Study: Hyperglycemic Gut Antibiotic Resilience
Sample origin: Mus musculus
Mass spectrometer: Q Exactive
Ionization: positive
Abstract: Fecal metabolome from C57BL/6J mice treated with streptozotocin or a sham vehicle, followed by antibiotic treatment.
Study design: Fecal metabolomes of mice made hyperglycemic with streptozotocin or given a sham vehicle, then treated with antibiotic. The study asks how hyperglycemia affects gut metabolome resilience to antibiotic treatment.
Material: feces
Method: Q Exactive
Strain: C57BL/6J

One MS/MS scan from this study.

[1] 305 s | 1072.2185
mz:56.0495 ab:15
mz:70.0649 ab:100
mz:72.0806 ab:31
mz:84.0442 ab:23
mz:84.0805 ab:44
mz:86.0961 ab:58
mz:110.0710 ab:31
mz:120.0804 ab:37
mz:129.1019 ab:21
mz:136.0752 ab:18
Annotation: Low-mass fragments fit 120.0804 C8H10N+, 86.0961 C5H12N+, 84.0805 C5H10N+, 84.0442 C4H6NO+, 72.0806 C4H10N+, 70.0649 C4H8N+, 56.0495 C3H6N+. No confident formula. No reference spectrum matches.
